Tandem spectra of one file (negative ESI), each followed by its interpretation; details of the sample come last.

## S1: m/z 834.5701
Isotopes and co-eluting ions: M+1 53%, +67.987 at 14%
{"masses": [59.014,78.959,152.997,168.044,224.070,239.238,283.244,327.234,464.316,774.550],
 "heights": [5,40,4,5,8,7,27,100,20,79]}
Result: Probably PC O-38:7, C46H80NO7P, as [M+HCOO]-. RT 12.1 min. CE 40.
Assigned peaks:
  59.014 C2H3O2-
  78.959 O3P-
  152.997 C3H6O5P-
  168.044 C4H11NO4P-
  224.070 C7H15NO5P-
  239.238 C16H31O-
  283.244 C21H31-
  774.550 C45H77NO7P-

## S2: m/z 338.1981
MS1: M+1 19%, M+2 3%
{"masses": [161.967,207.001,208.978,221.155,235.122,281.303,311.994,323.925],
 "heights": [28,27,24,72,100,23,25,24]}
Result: Ranked ion formulas (unconfirmed): C18H28NO5- (score 0.24, explains 38%). RT 12.2 min. CE 40.

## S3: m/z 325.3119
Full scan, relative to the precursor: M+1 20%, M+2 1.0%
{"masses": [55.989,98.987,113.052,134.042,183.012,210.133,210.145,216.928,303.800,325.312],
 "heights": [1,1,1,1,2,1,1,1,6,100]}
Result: Best ion formula, uncertain: C21H41O2-. RT 12.2 min. CE 40.

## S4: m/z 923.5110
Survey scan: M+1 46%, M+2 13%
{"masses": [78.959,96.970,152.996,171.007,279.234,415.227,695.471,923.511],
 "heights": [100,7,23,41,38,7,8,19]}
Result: C45H81O15P2-; most likely C45H82O15P2 as [M-H]-. No structure assigned. Likely class: Glycerophospholipids. RT 12.3 min. CE 40.
Candidates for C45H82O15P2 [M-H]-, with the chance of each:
  CCCCCC=CCC=CCCCCCCCC(=O)OCC(COP(=O)(O)OCC(O)COP(=O)(O)OCC(O)CO)OC(=O)CCCCCCCC=CCC=CCCCCC (in silico) 20%
  CCCCCC=CCC=CCCCCCCCC(=O)OCC(O)COP(=O)(O)OCC(O)COP(=O)(O)OCC(O)COC(=O)CCCCCCCC=CCC=CCCCCC 9%
  not listed 71%
Assigned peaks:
  78.959 O3P-
  96.970 H2O4P-
  152.996 C3H6O5P-
  171.007 C3H8O6P-
  279.234 C18H31O2-
  923.511 C45H81O15P2- precursor

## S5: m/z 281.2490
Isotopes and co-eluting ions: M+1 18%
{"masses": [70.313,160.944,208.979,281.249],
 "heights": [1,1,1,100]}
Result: Best ion formula, uncertain: C18H33O2-. May be an in-source fragment. RT 12.3 min. CE 40.

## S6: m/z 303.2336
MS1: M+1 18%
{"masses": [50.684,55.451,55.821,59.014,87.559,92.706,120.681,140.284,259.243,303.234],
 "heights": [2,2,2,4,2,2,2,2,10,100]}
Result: C20H31O2-; most likely C20H32O2 as [M-H]-. No structure assigned. Likely class: Fatty Acyls. A better scan would help confirm this. RT 12.3 min. CE 40.
Assigned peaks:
  59.014 C2H3O2-
  259.243 C19H31-
  303.234 C20H31O2- precursor

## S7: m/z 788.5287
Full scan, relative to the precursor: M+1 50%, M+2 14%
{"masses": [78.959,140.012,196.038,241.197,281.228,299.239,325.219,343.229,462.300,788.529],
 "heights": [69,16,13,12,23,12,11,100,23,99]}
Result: Probably PE O-40:8;O, C45H76NO8P, as [M-H]-. RT 12.6 min. CE 40.
Assigned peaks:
  78.959 O3P-
  140.012 C2H7NO4P-
  196.038 C5H11NO5P-
  241.197 C18H25-
  281.228 C21H29-
  299.239 C21H31O-
  788.529 C45H75NO8P- precursor

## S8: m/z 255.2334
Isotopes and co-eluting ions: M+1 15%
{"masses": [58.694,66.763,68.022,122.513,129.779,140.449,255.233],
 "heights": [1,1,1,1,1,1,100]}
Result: Best ion formula, uncertain: C16H31O2-. A better scan would help confirm this. RT 12.6 min. CE 40.

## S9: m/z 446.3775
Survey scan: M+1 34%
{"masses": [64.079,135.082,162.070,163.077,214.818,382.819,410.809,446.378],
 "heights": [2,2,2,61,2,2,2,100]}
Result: Ranked ion formulas (unconfirmed): C27H48N3O2- (score 0.45, explains 65%). RT 12.7 min. CE 40.

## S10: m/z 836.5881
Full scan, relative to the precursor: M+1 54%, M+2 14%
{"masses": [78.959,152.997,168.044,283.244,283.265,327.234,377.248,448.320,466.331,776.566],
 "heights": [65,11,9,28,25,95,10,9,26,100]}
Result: Ion formula C47H83NO9P-; adduct and structure open. Likely class: Glycerophospholipids. RT 12.8 min. CE 40.
Assigned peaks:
  78.959 O3P-
  152.997 C3H6O5P-
  168.044 C4H11NO4P-
  283.244 C21H31-
  283.265 C18H35O2-

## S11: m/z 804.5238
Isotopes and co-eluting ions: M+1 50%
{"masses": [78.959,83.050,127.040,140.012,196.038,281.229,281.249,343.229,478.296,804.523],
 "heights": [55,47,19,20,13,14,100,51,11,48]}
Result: Tentatively the lipid PE 40:7;O (C45H76NO9P, [M-H]-). RT 12.8 min. CE 40.
Assigned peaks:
  78.959 O3P-
  83.050 C5H7O-
  127.040 C6H7O3-
  140.012 C2H7NO4P-
  196.038 C5H11NO5P-
  281.229 C21H29-
  281.249 C18H33O2-
  804.523 C45H75NO9P- precursor

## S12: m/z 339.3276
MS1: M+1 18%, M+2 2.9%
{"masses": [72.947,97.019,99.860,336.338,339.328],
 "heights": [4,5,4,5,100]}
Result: Best ion formula, uncertain: C22H43O2-. RT 12.9 min. CE 40.

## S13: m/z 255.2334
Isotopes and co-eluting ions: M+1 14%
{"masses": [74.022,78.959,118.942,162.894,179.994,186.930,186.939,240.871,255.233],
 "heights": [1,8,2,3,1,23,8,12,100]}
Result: Likely inorganic or metal-containing ion. RT 12.9 min. CE 40.

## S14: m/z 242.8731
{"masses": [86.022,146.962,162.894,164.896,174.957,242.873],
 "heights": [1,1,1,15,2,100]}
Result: Likely inorganic or metal-containing ion. RT 13.0 min. CE 40.

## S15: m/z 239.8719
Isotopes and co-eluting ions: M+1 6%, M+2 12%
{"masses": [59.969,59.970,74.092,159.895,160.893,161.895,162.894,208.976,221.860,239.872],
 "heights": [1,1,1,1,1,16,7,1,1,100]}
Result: Likely inorganic or metal-containing ion. RT 13.0 min. CE 40.

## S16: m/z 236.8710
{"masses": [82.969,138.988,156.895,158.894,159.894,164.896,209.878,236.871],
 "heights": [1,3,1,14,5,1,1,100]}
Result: Likely inorganic or metal-containing ion. RT 13.1 min. CE 40.

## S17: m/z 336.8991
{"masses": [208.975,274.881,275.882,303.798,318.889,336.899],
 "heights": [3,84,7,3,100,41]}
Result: Likely inorganic or metal-containing ion. RT 13.3 min. CE 40.

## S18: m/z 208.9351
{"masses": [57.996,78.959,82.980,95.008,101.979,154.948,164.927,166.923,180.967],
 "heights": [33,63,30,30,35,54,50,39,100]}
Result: Likely inorganic or metal-containing ion. RT 13.4 min. CE 40.

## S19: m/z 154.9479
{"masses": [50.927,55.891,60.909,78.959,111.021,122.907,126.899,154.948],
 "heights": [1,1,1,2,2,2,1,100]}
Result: Likely inorganic or metal-containing ion. RT 13.7 min. CE 40.

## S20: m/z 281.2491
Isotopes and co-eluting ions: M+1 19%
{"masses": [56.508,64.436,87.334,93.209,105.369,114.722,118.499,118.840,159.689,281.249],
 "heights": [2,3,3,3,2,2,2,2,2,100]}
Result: Best ion formula, uncertain: C18H33O2-. A better scan would help confirm this. RT 14.0 min. CE 40.

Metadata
Organism or sample type: Homo sapiens
Mass spectrometer: Thermo Q Exactive HF-X Orbitrap
Preparation in this study: Cells extracted with methanol:acetonitrile:water (2:2:1), dried, reconstituted in 50% methanol; UPLC BEH C18, positive and negative ESI, Q Exactive HF-X, full scan 70-1050 m/z with data-dependent MS/MS.
Material: monocytes (cultured cells)
Method: reversed phase C18, negative mode
Treatment: beta-glucan plus physiologic carbon sources
This injection: sample source: Cultured cells; chromatography: Reversed phase; ACQUITY UPLC BEH C18 (100 x 2.1mm,1.7um)
Project: Lactate activates trained immunity by fueling the tricarboxylic acid cycle and regulating histone lactylation
